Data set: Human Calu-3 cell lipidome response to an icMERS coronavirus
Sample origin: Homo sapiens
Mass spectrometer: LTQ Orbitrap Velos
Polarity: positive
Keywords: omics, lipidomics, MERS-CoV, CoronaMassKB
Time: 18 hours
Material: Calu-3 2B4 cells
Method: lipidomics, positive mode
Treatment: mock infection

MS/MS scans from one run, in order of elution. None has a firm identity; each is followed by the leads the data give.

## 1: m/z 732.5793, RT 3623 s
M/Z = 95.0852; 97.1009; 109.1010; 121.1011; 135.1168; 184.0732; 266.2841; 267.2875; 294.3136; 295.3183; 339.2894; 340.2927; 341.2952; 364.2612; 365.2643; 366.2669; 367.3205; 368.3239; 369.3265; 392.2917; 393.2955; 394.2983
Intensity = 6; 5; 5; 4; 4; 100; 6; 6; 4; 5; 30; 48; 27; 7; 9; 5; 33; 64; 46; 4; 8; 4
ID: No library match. No formula scored well. By mass alone: 97.1009 C7H13+, 95.0852 C7H11+.

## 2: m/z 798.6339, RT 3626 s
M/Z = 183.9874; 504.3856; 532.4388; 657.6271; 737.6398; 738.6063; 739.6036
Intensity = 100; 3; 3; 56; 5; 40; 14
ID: Best ion formula, uncertain: C46H89NO7P+. A better scan would help confirm this.

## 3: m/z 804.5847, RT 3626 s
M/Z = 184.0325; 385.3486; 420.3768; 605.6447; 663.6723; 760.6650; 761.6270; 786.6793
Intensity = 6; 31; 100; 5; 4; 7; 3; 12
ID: Ion formula C47H83NO7P+; adduct and structure open. A better scan would help confirm this. (p = 0.98)

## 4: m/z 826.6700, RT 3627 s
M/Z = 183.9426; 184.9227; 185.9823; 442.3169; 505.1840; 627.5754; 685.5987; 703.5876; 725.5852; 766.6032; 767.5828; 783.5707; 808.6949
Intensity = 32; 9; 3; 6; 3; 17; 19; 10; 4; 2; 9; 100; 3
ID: Best ion formula, uncertain: C48H92NO9+. A better scan would help confirm this. Much of the strong signal is not assigned to this ion.

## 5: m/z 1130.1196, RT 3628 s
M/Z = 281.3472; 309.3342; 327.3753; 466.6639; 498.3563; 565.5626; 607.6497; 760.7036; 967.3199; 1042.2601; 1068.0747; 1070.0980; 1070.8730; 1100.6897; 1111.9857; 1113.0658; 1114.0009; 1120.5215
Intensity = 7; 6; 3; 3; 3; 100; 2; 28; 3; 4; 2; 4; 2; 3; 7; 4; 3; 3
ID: Best ion formula, uncertain: C72H145N4O4+. This ion alone may not settle the call. Much of the strong signal is not assigned to this ion.

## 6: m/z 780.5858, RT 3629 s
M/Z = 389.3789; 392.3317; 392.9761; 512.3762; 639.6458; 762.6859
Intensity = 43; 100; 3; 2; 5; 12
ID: Best ion formula, uncertain: C45H83NO7P+. (p = 0.61).
Peak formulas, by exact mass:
- 389.3789: C27H49O+
- 392.3317: C28H42N+

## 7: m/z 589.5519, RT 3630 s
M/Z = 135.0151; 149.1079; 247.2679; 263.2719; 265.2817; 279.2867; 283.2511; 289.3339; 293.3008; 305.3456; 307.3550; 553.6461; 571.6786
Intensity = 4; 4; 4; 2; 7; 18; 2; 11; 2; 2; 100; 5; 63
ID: Ion formula C39H73O3+; adduct and structure open. A better scan would help confirm this.

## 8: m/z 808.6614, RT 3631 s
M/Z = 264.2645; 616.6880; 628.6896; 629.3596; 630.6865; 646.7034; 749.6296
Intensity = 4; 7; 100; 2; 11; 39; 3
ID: Ion formula C48H90NO8+; adduct and structure open. A better scan would help confirm this. (p = 0.98)
